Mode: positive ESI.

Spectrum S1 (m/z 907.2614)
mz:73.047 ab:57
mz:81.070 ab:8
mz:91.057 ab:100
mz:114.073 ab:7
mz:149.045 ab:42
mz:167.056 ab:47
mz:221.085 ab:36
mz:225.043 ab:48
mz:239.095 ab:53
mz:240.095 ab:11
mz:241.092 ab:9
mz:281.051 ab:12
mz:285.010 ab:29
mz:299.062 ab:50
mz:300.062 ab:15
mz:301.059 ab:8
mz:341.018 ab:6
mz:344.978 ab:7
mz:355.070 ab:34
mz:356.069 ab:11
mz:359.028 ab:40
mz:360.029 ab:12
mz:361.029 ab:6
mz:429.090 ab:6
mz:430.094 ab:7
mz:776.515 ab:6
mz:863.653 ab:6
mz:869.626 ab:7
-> Fragments with one fitting formula: 149.045 C5H9O5+, 81.070 C6H9+. Retention 7.7 min.

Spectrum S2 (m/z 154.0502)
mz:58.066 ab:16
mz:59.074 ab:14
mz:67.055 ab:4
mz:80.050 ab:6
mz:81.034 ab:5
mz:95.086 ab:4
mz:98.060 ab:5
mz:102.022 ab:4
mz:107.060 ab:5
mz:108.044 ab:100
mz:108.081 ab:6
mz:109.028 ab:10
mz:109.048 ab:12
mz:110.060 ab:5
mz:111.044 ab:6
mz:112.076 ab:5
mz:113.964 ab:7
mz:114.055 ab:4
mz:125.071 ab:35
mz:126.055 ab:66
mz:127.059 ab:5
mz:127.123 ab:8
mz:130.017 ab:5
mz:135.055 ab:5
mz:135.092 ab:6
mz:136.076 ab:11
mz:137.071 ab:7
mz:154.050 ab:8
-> Precursor loses CO to 126.055, CH2O2 to 108.044. Fragments with one fitting formula: 126.055 C6H8NO2+, 111.044 C6H7O2+, 109.028 C6H5O2+, 108.044 C6H6NO+, 98.060 C5H8NO+, 81.034 C5H5O+, 80.050 C5H6N+. Retention 4.6 min.

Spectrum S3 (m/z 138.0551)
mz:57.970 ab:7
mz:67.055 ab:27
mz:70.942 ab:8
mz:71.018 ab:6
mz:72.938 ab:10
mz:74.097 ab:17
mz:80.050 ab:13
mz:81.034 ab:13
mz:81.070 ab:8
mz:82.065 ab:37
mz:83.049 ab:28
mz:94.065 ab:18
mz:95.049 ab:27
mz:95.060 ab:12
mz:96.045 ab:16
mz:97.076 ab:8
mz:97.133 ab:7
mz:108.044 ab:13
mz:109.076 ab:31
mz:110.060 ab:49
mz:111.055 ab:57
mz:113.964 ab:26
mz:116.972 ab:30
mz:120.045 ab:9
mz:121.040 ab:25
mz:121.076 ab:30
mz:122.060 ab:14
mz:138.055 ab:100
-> Ion formula C7H8NO2+; adduct and structure open. Retention 5.4 min.

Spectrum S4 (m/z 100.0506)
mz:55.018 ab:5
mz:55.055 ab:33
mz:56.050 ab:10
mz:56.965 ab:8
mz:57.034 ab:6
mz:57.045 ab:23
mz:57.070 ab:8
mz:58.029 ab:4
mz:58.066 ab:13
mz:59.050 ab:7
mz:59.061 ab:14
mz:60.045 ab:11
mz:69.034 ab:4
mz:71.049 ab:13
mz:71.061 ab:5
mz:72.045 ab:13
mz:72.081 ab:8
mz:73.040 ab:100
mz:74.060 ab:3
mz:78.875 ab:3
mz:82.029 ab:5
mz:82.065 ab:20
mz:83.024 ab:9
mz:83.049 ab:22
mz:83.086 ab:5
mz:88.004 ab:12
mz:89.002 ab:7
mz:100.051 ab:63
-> C3H6N3O+; most likely C3H5N3O as [M+H]+. No structure assigned. Retention 8.7 min.

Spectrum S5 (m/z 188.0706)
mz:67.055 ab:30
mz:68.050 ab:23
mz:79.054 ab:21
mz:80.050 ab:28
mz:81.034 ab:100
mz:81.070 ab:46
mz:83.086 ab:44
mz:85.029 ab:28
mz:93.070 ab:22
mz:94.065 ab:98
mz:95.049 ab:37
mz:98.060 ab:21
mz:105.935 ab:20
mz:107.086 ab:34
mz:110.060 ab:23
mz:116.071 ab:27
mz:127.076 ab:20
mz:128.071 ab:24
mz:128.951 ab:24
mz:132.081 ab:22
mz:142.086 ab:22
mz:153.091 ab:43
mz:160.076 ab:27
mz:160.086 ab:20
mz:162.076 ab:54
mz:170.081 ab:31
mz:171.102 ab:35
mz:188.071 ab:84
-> Tentative composition C11H10NO2+. Retention 9.0 min.

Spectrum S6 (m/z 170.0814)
mz:55.055 ab:24 = C4H7+ loss of C4H5NO3
mz:72.045 ab:32 = C3H6NO+ loss of C5H6O2
mz:81.070 ab:30 = C6H9+ loss of C2H3NO3
mz:83.049 ab:22 = C5H7O+ loss of C3H5NO2
mz:83.086 ab:24 = C6H11+ loss of C2HNO3
mz:88.953 ab:100
mz:89.071 ab:95
mz:93.070 ab:39 = C7H9+ loss of CH3NO3
mz:100.112 ab:81
mz:107.086 ab:31
mz:109.065 ab:30 = C7H9O+ loss of CH3NO2
mz:110.060 ab:27 = C6H8NO+ loss of C2H4O2
mz:111.044 ab:67 = C6H7O2+ loss of C2H5NO
mz:111.080 ab:29 = C7H11O+ loss of CHNO2
mz:124.076 ab:22 = C7H10NO+ loss of CH2O2
mz:125.096 ab:24
mz:126.055 ab:67 = C6H8NO2+ loss of C2H4O
mz:126.092 ab:26 = C7H12NO+ loss of CO2
mz:127.039 ab:29 = C6H7O3+ loss of C2H5N
mz:128.071 ab:41 = C6H10NO2+ loss of C2H2O
mz:141.138 ab:22
mz:146.030 ab:37
mz:147.025 ab:26
mz:151.087 ab:44
mz:152.071 ab:52 = C8H10NO2+ loss of H2O
mz:153.066 ab:22
mz:153.091 ab:22
mz:170.081 ab:54 = precursor
-> C8H12NO3+; most likely C8H11NO3 as [M+H]+. No structure assigned. Retention 4.1 min.

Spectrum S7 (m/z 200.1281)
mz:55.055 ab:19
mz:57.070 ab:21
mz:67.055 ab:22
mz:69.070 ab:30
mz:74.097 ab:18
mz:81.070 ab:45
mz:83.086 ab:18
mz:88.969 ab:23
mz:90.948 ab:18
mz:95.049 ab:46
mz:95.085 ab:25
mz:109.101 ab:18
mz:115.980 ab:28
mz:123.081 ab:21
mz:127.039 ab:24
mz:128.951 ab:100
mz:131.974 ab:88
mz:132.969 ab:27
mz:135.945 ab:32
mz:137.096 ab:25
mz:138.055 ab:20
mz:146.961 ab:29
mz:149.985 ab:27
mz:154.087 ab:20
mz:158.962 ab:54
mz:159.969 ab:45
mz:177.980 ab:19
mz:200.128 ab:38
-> Tentative composition C10H18NO3+. Retention 9.7 min.

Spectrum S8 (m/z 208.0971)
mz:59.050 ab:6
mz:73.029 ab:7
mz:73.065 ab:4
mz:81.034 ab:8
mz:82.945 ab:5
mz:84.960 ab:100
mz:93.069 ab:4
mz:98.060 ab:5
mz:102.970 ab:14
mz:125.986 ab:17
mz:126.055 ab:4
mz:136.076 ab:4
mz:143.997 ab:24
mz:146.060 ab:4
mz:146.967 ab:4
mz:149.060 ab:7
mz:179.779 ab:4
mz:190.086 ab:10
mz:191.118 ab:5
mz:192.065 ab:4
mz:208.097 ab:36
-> Tentative composition C11H14NO3+. Possibly formed in the source. Much of the strong signal is not assigned to this ion. Retention 4.8 min.

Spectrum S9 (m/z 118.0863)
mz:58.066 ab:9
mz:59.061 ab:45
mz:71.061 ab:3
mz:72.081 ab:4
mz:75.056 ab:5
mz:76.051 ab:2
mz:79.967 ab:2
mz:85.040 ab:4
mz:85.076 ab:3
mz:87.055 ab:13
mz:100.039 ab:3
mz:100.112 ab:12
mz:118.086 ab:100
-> Ion formula C5H12NO2+; adduct and structure open. Retention 7.3 min.

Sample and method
Mass spectrometer: Q Exactive
Method: solvent blank
Run type: blank
